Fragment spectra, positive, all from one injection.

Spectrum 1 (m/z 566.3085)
60.0813 [0.06] <C3H10N+>
86.0966 [0.18] <C5H12N+>
104.1070 [0.92] <C5H14NO+>
105.1104 [0.02]
125.0000 [0.05] <C2H6O4P+>
127.0322 [0.02]
184.0735 [1.00] <C5H15NO4P+>
185.0766 [0.02]
185.0983 [0.03]
522.3339 [0.02]
548.3041 [0.03]
566.3095 [0.12] <precursor>
Assignment: Tentative composition C26H49NO10P+. Estimated probability 0.63. Retention time: 250 s.

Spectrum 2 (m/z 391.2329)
55.0548 [0.23] <C4H7+>
71.0858 [0.16] <C5H11+>
83.0857 [0.97] <C6H11+>
93.0699 [0.17] <C7H9+>
97.1012 [0.60] <C7H13+>
107.0855 [0.20] <C8H11+>
111.0804 [0.45] <C7H11O+>
125.0962 [0.69] <C8H13O+>
129.0911 [0.28] <C7H13O2+>
149.0234 [1.00] <C8H5O3+>
157.0860 [0.16] <C8H13O3+>
175.0965 [0.45] <C8H15O4+>
189.1123 [0.59] <C9H17O4+>
203.1276 [0.22] <C10H19O4+>
213.1123 [0.18] <C11H17O4+>
217.1431 [0.19] <C11H21O4+>
227.1279 [0.34] <C12H19O4+>
231.1227 [0.22] <C11H19O5+>
245.1380 [0.72] <C12H21O5+>
355.2128 [0.26] <C19H31O6+ (loss of 2 H2O)>
358.2129 [0.17]
373.2233 [0.74] <C19H33O7+ (loss of H2O)>
Assignment: Tentative composition C19H35O8+. Retention time: 248 s.

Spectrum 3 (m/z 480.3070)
79.0544 [0.02] <C6H7+>
89.0597 [0.01] <C4H9O2+>
90.9764 [0.01]
93.0700 [0.01] <C7H9+>
95.0857 [0.01] <C7H11+>
104.1068 [0.02] <C5H14NO+>
107.0855 [0.02] <C8H11+>
109.1010 [0.01] <C8H13+>
114.0664 [0.05]
126.0224 [0.02]
133.1013 [0.02] <C10H13+>
140.0689 [0.01]
153.0406 [0.02]
184.0741 [0.05] <C5H15NO4P+>
250.1553 [0.15] <C15H22O3+•>
251.1577 [0.02]
345.0578 [0.01]
418.2692 [0.02]
444.2848 [0.09]
462.2981 [0.25] <C23H45NO6P+ (loss of H2O)>
463.3044 [0.01]
480.3068 [1.00] <precursor>
Assignment: A weak lead: LPC 15:1, C23H46NO7P, [M+H]+. A better scan would help confirm this. Estimated probability 0.53. Retention time: 247 s.

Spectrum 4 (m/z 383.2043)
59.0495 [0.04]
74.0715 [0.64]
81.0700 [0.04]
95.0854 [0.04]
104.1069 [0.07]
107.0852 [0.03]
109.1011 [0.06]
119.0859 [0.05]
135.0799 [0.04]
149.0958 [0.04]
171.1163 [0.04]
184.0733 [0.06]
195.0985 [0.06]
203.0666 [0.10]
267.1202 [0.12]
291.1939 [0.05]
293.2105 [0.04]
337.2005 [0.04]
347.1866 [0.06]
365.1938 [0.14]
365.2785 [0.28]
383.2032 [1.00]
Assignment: Losses from the precursor: H2O to 365.1938. By mass alone: 171.1163 C13H15+, 119.0859 C9H11+, 109.1011 C8H13+, 107.0852 C8H11+, 104.1069 C5H14NO+, 95.0854 C7H11+, 81.0700 C6H9+, 74.0715 C2H8N3+, 59.0495 C3H7O+. No confident formula. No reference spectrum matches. Retention time: 239 s.

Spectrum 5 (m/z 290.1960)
67.0547 [0.29] <C5H7+>
69.0703 [0.19] <C5H9+>
71.0860 [0.31] <C5H11+>
79.0544 [0.30] <C6H7+>
81.0702 [0.36] <C6H9+>
93.0697 [0.43] <C7H9+>
95.0490 [0.22] <C6H7O+>
95.0856 [0.31] <C7H11+>
104.1071 [0.73] <C5H14NO+>
105.0699 [0.21] <C8H9+>
107.0854 [0.19] <C8H11+>
109.1007 [0.25] <C8H13+>
114.0663 [0.38]
125.0961 [0.23] <C8H13O+>
131.0858 [0.23] <C10H11+>
147.1167 [0.28] <C11H15+>
149.1321 [0.42] <C11H17+>
175.1131 [0.28]
185.0480 [0.37]
203.0584 [0.22]
272.2004 [0.43]
273.1709 [1.00] <C14H25O5+ (loss of NH3)>
Assignment: C14H28NO5+; most likely C14H27NO5 as [M+H]+. No structure assigned. A better scan would help confirm this. Estimated probability 0.81. Retention time: 250 s.

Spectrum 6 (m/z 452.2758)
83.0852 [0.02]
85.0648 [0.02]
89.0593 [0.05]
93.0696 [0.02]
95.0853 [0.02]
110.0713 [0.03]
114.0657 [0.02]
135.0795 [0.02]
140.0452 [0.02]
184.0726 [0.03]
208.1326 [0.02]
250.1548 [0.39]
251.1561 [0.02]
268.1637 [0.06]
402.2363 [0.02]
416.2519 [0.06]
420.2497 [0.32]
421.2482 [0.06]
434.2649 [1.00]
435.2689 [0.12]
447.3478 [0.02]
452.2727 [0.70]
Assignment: Losses from the precursor: H2O to 434.2649, CH4O to 420.2497. Candidate ion formulas, none certain: C23H38N3O6+ (83% of fragment height). The first would be C23H37N3O6 as [M+H]+. Under C23H38N3O6+: peaks explained: 434.2649 C23H36N3O5+, 420.2497 C22H34N3O5+, 250.1548 C13H20N3O2+. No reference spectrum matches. Retention time: 239 s.

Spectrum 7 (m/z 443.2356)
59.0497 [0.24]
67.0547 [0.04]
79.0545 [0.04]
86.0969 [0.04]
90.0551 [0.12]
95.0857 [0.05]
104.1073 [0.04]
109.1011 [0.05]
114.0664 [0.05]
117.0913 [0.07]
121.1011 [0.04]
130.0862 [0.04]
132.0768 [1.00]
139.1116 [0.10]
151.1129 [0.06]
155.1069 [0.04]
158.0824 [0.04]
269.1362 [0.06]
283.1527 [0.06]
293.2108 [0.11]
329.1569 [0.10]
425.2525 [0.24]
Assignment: By mass alone: 117.0913 C6H13O2+, 90.0551 C3H8NO2+, 59.0497 C3H7O+. No confident formula. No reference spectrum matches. Retention time: 250 s.

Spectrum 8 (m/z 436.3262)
67.0546 [0.38] <C5H7+>
70.0655 [0.12] <C4H8N+>
81.0337 [0.25] <C5H5O+>
81.0700 [0.13] <C6H9+>
83.0857 [0.26] <C6H11+>
97.1012 [0.28] <C7H13+>
109.1013 [0.45] <C8H13+>
111.0806 [0.13] <C7H11O+>
121.1012 [0.12] <C9H13+>
123.0552 [0.42]
125.0961 [0.38] <C8H13O+>
126.0221 [0.13]
139.1116 [0.13] <C9H15O+>
155.1070 [0.23] <C9H15O2+>
173.1173 [0.45] <C9H17O3+>
189.1122 [0.27] <C9H17O4+>
193.1225 [0.24] <C12H17O2+>
229.1435 [1.00] <C12H21O4+>
250.1482 [0.14]
269.1749 [0.32]
291.1942 [0.15]
293.2116 [0.23]
Assignment: Tentative composition C22H46NO7+. Estimated probability 0.61. Retention time: 251 s.

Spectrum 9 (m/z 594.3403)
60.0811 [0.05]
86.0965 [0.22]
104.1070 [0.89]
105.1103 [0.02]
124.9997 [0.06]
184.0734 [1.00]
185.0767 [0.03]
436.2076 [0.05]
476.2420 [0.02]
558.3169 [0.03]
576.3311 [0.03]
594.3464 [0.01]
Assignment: Candidate ion formulas, none certain: C28H53NO10P+ (92% of fragment height); C33H49NNaO7+ (92% of fragment height). The first would be C28H52NO10P as [M+H]+. Under C28H53NO10P+: fragment formulas: 436.2076 C19H35NO8P+, 184.0734 C5H15NO4P+, 124.9997 C2H6O4P+, 104.1070 C5H14NO+, 86.0965 C5H12N+, 60.0811 C3H10N+. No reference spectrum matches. Retention time: 238 s.

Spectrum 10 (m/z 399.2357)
55.0549 [0.02] <C4H7+>
58.0656 [0.02]
97.1013 [0.02] <C7H13+>
107.0856 [0.02] <C8H11+>
111.0442 [0.02] <C6H7O2+>
112.0758 [0.01]
125.0965 [0.03] <C8H13O+>
140.0685 [0.02]
183.0996 [0.11] <C8H16NaO3+>
184.0735 [0.01]
186.1491 [0.04]
214.1805 [0.05]
217.1436 [0.06] <C11H21O4+>
228.1966 [0.03]
239.1257 [0.11] <C11H20NaO4+>
289.1802 [0.01] <C18H25O3+>
348.2300 [0.03]
349.2332 [0.01]
366.2383 [0.07]
367.2434 [0.03]
382.2072 [0.01]
399.2371 [1.00] <precursor>
Assignment: Tentative composition C19H36NaO7+. Retention time: 248 s.

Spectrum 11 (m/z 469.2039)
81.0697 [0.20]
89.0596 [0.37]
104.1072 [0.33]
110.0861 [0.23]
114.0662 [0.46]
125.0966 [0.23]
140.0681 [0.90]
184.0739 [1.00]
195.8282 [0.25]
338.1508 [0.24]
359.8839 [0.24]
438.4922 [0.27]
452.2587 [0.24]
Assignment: By mass alone: 125.0966 C8H13O+, 114.0662 C4H8N3O+, 104.1072 C5H14NO+, 89.0596 C4H9O2+, 81.0697 C6H9+. No confident formula. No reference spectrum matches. Retention time: 242 s.

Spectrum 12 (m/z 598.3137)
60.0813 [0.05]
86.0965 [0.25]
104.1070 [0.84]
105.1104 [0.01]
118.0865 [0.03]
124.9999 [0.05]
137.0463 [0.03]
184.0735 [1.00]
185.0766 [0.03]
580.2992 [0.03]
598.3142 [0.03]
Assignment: By mass alone: 104.1070 C5H14NO+, 86.0965 C5H12N+, 60.0813 C3H10N+. Candidate ion formulas, none certain: C32H44N3O8+ (86% of fragment height). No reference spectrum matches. Retention time: 250 s.

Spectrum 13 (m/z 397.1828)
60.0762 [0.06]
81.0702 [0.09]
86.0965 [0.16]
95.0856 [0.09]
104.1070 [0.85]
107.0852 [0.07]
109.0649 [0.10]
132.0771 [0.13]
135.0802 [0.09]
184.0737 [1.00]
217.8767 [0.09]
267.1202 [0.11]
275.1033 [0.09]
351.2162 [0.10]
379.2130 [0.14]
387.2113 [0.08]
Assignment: By mass alone: 109.0649 C7H9O+, 107.0852 C8H11+, 104.1070 C5H14NO+, 95.0856 C7H11+, 86.0965 C5H12N+, 81.0702 C6H9+. No confident formula. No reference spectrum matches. Retention time: 242 s.

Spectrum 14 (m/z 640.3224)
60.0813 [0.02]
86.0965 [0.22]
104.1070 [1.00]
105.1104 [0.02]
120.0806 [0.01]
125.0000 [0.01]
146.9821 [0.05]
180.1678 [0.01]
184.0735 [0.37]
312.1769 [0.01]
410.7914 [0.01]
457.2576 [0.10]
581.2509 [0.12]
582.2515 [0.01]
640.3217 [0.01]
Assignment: Losses from the precursor: C3H9N to 581.2509. By mass alone: 104.1070 C5H14NO+, 86.0965 C5H12N+. Candidate ion formulas, none certain: C30H52NNaO10P+ (88% of fragment height). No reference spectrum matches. Retention time: 243 s.

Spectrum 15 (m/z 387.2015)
55.0547 [0.29] <C4H7+>
67.0547 [0.15] <C5H7+>
69.0702 [0.40] <C5H9+>
79.0545 [0.19] <C6H7+>
81.0700 [0.16] <C6H9+>
83.0857 [1.00] <C6H11+>
93.0700 [0.13] <C7H9+>
95.0856 [0.15] <C7H11+>
97.0648 [0.19] <C6H9O+>
97.1012 [0.31] <C7H13+>
107.0856 [0.17] <C8H11+>
111.0804 [0.36] <C7H11O+>
125.0961 [0.36] <C8H13O+>
143.0704 [0.49] <C7H11O3+>
157.0860 [0.21] <C8H13O3+>
161.0807 [0.14] <C7H13O4+>
175.0968 [0.44] <C8H15O4+>
189.1116 [0.27] <C9H17O4+>
213.1123 [0.39] <C11H17O4+>
227.1282 [0.20] <C12H19O4+>
354.2383 [0.18]
387.2031 [0.36] <precursor>
Assignment: C19H31O8+; most likely C19H30O8 as [M+H]+. No structure assigned. Estimated probability 0.78. Retention time: 244 s.

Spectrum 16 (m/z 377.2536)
55.0548 [0.32] <C4H7+>
67.0546 [0.28] <C5H7+>
69.0703 [0.08] <C5H9+>
79.0544 [0.29] <C6H7+>
81.0700 [0.34] <C6H9+>
83.0857 [0.37] <C6H11+>
93.0699 [0.15] <C7H9+>
95.0857 [0.19] <C7H11+>
97.1012 [0.75] <C7H13+>
105.0698 [0.06] <C8H9+>
107.0857 [0.23] <C8H11+>
109.1014 [0.14] <C8H13+>
123.0809 [0.07] <C8H11O+>
125.0962 [1.00] <C8H13O+>
133.1013 [0.07] <C10H13+>
135.0804 [0.07] <C9H11O+>
137.0961 [0.15] <C9H13O+>
143.1066 [0.22] <C8H15O2+>
155.1065 [0.21] <C9H15O2+>
173.1177 [0.32] <C9H17O3+>
217.1436 [0.67] <C11H21O4+>
359.2459 [0.47]
Assignment: Tentative composition C19H37O7+. Retention time: 252 s.

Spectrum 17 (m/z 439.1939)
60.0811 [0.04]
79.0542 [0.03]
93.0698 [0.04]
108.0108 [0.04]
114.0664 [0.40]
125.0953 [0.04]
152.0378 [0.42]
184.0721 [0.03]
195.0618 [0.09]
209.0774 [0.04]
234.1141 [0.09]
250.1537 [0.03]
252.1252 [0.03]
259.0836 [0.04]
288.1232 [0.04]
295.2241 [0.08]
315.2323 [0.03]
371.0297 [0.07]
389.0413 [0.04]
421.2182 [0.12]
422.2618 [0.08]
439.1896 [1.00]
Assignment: By mass alone: 93.0698 C7H9+, 79.0542 C6H7+, 60.0811 C3H10N+. No confident formula. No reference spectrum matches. Retention time: 243 s.

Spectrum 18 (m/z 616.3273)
60.0812 [0.05] <C3H10N+>
70.0654 [0.01]
86.0965 [0.26] <C5H12N+>
104.1070 [1.00] <C5H14NO+>
105.1103 [0.04]
125.0001 [0.04]
184.0734 [0.65] <C5H15NO4P+>
185.0767 [0.03]
433.2555 [0.06] <C18H42O9P+>
434.2582 [0.01]
462.2655 [0.02]
518.3251 [0.05] <C26H49NO7P+ (loss of C4H2O3)>
557.2471 [0.10]
616.3234 [0.02] <precursor>
Assignment: A weak lead: LPC 22:6;O3, C30H50NO10P, [M+H]+. Estimated probability 0.66. Retention time: 239 s.

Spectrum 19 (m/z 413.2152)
55.0548 [0.01] <C4H7+>
67.0547 [0.01] <C5H7+>
79.0547 [0.01] <C6H7+>
81.0703 [0.01] <C6H9+>
83.0856 [0.03] <C6H11+>
95.0856 [0.01] <C7H11+>
97.1012 [0.02] <C7H13+>
107.0855 [0.01] <C8H11+>
111.0805 [0.01] <C7H11O+>
125.0959 [0.03] <C8H13O+>
175.0970 [0.01] <C8H15O4+>
183.1002 [0.01] <C8H16NaO3+>
197.0784 [0.12] <C8H14NaO4+>
203.1284 [0.02] <C10H19O4+>
211.0945 [0.05] <C9H16NaO4+>
217.1436 [0.05] <C11H21O4+>
225.1107 [0.01] <C10H18NaO4+>
231.1234 [0.01] <C11H19O5+>
239.1261 [0.04] <C11H20NaO4+>
253.1050 [0.03] <C11H18NaO5+>
267.1198 [0.04] <C12H20NaO5+>
413.2156 [1.00] <precursor>
Assignment: C19H34NaO8+; most likely C19H34O8 as [M+Na]+. No structure assigned. Estimated probability 0.79. Retention time: 245 s.

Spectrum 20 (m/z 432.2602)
67.0546 [0.06] <C5H7+>
79.0545 [0.07] <C6H7+>
81.0701 [0.08] <C6H9+>
95.0858 [0.07] <C7H11+>
97.1012 [0.22] <C7H13+>
104.1069 [0.07] <C5H14NO+>
107.0857 [0.32] <C8H11+>
119.0854 [0.07] <C9H11+>
125.0964 [0.24] <C8H13O+>
135.0804 [0.22] <C9H11O+>
145.1012 [0.07] <C11H13+>
153.0914 [0.09] <C9H13O2+>
170.1177 [1.00] <C9H16NO2+>
189.1122 [0.16] <C9H17O4+>
215.1279 [0.08] <C11H19O4+>
227.1281 [0.34] <C12H19O4+>
305.1736 [0.07] <C18H25O4+>
325.1802 [0.07]
343.1913 [0.38] <C21H27O4+ (loss of H11NO4)>
361.2021 [0.27] <C21H29O5+ (loss of H9NO3)>
397.2211 [0.16] <C21H33O7+ (loss of H2O + NH3)>
414.2484 [0.24] <C21H36NO7+ (loss of H2O)>
Assignment: Tentative composition C21H38NO8+. This ion alone may not settle the call. Estimated probability 0.66. Retention time: 252 s.

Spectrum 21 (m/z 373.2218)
55.0547 [0.40] <C4H7+>
67.0547 [0.19] <C5H7+>
69.0703 [0.19] <C5H9+>
79.0545 [0.14] <C6H7+>
81.0701 [0.17] <C6H9+>
83.0857 [1.00] <C6H11+>
88.0757 [0.16]
93.0699 [0.26] <C7H9+>
95.0855 [0.11] <C7H11+>
97.1013 [0.58] <C7H13+>
104.1070 [0.06]
107.0856 [0.19] <C8H11+>
111.0806 [0.43] <C7H11O+>
125.0963 [0.52] <C8H13O+>
129.0912 [0.23] <C7H13O2+>
135.0805 [0.07] <C9H11O+>
175.0969 [0.22] <C8H15O4+>
188.1644 [0.18]
189.1126 [0.35] <C9H17O4+>
227.1284 [0.12] <C12H19O4+>
245.1380 [0.26] <C12H21O5+>
294.2424 [0.12]
Assignment: Tentative composition C19H33O7+. Estimated probability 0.88. Retention time: 249 s.

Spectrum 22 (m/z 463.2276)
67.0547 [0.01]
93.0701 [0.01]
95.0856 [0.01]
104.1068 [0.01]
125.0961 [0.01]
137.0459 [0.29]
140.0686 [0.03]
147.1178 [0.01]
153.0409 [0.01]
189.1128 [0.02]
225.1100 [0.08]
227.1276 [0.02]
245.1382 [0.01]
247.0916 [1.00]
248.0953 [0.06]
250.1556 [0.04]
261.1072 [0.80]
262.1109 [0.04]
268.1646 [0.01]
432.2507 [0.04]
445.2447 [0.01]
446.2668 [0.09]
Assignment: By mass alone: 137.0459 C5H5N4O+. Candidate ion formulas, none certain: C19H32N6NaO6+ (88% of fragment height). The first would be C19H32N6O6 as [M+Na]+. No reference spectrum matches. Retention time: 246 s.
